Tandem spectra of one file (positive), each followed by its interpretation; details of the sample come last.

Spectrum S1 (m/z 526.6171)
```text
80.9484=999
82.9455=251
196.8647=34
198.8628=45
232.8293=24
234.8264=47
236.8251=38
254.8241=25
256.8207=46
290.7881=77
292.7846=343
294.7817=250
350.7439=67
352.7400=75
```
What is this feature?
Likely inorganic or metal-containing ion. (p = 0.80). It comes off at 0.6 min.

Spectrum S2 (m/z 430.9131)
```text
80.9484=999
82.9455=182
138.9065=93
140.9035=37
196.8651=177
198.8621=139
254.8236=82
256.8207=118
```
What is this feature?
Likely inorganic or metal-containing ion. (p = 0.80). It comes off at 0.6 min.

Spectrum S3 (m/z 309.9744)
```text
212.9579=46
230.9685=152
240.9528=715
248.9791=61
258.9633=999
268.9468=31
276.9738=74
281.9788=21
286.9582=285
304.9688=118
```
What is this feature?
Likely inorganic or metal-containing ion. (p = 0.80). It comes off at 0.5 min.

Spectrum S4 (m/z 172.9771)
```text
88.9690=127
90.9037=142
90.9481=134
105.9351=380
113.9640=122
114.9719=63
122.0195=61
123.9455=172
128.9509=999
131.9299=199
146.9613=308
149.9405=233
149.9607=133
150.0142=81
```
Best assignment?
Likely inorganic or metal-containing ion. (p = 0.80). It comes off at 0.8 min.

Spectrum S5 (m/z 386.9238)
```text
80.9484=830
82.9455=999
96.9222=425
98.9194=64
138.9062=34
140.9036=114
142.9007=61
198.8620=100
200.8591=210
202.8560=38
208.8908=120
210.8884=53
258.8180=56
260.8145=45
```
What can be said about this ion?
Likely inorganic or metal-containing ion. (p = 0.80). It comes off at 0.6 min.

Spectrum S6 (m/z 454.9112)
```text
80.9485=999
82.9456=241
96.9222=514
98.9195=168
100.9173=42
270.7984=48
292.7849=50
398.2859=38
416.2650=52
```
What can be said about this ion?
Likely inorganic or metal-containing ion. (p = 0.80). It comes off at 0.6 min.

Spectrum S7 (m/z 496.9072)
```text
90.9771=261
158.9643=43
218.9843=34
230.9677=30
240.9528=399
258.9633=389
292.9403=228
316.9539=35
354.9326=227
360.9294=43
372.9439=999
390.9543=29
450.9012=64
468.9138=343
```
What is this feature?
Likely inorganic or metal-containing ion. (p = 0.80). It comes off at 0.6 min.

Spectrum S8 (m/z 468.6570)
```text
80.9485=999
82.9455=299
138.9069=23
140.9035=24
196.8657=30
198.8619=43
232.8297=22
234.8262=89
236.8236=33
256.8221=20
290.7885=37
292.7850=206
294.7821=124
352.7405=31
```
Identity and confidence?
Likely inorganic or metal-containing ion. (p = 0.80). It comes off at 0.6 min.

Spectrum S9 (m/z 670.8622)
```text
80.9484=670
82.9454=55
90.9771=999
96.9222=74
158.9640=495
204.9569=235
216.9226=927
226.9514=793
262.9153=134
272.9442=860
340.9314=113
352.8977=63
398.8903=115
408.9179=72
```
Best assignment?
Likely inorganic or metal-containing ion. (p = 0.65). It comes off at 0.6 min.

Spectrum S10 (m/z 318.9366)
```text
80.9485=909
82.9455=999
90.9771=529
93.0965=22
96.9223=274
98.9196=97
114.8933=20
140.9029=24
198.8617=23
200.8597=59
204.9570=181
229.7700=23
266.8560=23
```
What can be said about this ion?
Likely inorganic or metal-containing ion. (p = 0.80). It comes off at 0.6 min.

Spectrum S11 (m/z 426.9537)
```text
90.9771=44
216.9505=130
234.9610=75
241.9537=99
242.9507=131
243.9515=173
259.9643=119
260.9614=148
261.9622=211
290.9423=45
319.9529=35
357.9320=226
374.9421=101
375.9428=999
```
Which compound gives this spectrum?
Likely inorganic or metal-containing ion. (p = 0.80). It comes off at 0.5 min.

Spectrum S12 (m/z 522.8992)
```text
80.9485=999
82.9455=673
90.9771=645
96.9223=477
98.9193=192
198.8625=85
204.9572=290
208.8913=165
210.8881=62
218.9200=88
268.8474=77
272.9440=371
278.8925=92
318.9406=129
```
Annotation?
Likely inorganic or metal-containing ion. (p = 0.80). It comes off at 0.6 min.

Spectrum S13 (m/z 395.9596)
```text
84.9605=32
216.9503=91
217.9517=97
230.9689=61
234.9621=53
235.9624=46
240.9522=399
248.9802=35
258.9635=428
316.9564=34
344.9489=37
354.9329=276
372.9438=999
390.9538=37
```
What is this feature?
Likely inorganic or metal-containing ion. (p = 0.80). It comes off at 0.6 min.

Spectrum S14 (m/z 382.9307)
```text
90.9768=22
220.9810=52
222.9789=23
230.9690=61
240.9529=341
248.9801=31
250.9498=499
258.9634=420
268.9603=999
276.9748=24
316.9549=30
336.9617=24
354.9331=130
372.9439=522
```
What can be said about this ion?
Likely inorganic or metal-containing ion. (p = 0.80). It comes off at 0.6 min.

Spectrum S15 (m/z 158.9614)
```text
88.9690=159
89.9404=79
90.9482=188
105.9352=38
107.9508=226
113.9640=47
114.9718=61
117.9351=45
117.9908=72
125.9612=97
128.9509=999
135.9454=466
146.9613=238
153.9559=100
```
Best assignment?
Likely inorganic or metal-containing ion. (p = 0.80). It comes off at 1.1 min.

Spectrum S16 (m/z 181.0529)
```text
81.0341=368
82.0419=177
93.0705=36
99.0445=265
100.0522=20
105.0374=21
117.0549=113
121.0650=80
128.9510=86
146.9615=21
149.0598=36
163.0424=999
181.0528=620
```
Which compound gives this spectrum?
Ion formula probably C6H13O4S+. The call may need more than this one scan. (p = 0.83). It comes off at 0.8 min.
Structure candidates for C6H12O4S [M+H]+, most likely first: 16% C[S+]([O-])CCC(O)CC(=O)O (in silico) | 84% something else
Peak formulas, by exact mass: 181.0528: precursor | 163.0424: C6H11O3S+ (H2O lost) | 117.0549: C5H9O3+ (CH4OS lost) | 99.0445: C5H7O2+ (CH6O2S lost) | 81.0341: C5H5O+

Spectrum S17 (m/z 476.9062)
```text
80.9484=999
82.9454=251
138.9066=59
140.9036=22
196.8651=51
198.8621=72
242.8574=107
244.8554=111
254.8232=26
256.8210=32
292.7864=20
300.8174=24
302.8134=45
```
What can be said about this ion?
Likely inorganic or metal-containing ion. (p = 0.80). It comes off at 0.6 min.

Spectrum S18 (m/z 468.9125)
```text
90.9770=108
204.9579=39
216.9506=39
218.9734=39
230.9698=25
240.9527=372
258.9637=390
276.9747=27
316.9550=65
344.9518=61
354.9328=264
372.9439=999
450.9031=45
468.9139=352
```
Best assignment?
Likely inorganic or metal-containing ion. (p = 0.80). It comes off at 0.6 min.

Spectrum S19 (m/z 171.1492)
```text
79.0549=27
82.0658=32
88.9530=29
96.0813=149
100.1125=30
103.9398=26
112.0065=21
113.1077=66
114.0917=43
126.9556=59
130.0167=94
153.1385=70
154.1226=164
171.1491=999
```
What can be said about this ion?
Ion C9H19N2O+, likely [M+H]+ of C9H18N2O; structure open. (p = 0.84). It comes off at 0.8 min.
Peak formulas, by exact mass: 171.1491: precursor | 154.1226: C9H16NO+ (NH3 lost) | 153.1385: C9H17N2+ (H2O lost) | 114.0917: C6H12NO+ (C3H7N lost) | 113.1077: C6H13N2+ (C3H6O lost) | 100.1125: C6H14N+ (C3H5NO lost) | 96.0813: C6H10N+ (C3H9NO lost) | 82.0658: C5H8N+ (C4H11NO lost) | 79.0549: C6H7+ (C3H12N2O lost)

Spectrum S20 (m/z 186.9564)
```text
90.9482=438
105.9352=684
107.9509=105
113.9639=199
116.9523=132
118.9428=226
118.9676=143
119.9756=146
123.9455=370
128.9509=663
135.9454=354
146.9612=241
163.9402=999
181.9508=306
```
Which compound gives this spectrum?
Likely inorganic or metal-containing ion. (p = 0.80). It comes off at 1.0 min.

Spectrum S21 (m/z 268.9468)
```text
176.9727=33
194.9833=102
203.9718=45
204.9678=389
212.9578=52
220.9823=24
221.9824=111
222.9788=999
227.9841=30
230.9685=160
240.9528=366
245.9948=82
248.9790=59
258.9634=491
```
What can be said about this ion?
Likely inorganic or metal-containing ion. (p = 0.80). It comes off at 0.5 min.

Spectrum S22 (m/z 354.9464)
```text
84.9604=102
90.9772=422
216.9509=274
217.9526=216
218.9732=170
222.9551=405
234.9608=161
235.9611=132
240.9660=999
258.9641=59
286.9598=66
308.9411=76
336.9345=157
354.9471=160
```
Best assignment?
Likely inorganic or metal-containing ion. (p = 0.65). It comes off at 0.6 min.

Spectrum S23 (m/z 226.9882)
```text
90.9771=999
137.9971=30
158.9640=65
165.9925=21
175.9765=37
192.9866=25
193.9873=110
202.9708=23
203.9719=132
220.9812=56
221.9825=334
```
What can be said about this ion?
Likely inorganic or metal-containing ion. (p = 0.80). It comes off at 0.6 min.

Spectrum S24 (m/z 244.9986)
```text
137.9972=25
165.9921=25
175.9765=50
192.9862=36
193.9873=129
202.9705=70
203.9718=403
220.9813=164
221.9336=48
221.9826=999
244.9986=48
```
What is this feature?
Likely inorganic or metal-containing ion. (p = 0.80). It comes off at 0.5 min.

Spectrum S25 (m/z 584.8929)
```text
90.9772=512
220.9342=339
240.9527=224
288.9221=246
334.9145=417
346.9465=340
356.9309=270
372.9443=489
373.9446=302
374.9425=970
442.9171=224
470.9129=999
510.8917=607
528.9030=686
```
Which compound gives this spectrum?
Likely inorganic or metal-containing ion. (p = 0.80). It comes off at 0.6 min.

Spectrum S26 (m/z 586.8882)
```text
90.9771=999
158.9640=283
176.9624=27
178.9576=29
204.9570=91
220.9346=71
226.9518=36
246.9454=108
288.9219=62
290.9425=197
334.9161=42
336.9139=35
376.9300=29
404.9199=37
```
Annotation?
Likely inorganic or metal-containing ion. (p = 0.80). It comes off at 0.6 min.

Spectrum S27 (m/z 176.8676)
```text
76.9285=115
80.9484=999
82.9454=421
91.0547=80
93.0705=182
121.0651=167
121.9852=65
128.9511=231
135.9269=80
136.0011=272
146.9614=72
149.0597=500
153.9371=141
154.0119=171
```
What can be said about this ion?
Likely inorganic or metal-containing ion. (p = 0.80). It comes off at 0.7 min.

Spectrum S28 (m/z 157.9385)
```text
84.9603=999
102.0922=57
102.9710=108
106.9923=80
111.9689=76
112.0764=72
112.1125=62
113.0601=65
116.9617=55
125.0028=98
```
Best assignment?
Likely inorganic or metal-containing ion. (p = 0.80). It comes off at 0.7 min.

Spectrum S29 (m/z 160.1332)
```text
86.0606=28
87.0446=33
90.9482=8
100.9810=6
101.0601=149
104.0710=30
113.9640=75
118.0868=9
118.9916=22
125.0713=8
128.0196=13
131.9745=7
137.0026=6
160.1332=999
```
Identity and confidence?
Ion formula C8H18NO2+; adduct and structure open. This scan alone may not settle the call. (p = 0.98). It comes off at 0.8 min.
Peak formulas, by exact mass: 160.1332: precursor | 118.0868: C5H12NO2+ (C3H6 lost) | 104.0710: C4H10NO2+ (C4H8 lost) | 101.0601: C5H9O2+ (C3H9N lost) | 87.0446: C4H7O2+ (C4H11N lost) | 86.0606: C4H8NO+ (C4H10O lost)

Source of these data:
Source: Stachytarpheta cayennensis
Instrument: Q Exactive
Method: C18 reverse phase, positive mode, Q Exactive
Extract: methanol-water (4:1)
Latitude and longitude as deposited: 21.64 N, 158.07 W
Material: plant
Project: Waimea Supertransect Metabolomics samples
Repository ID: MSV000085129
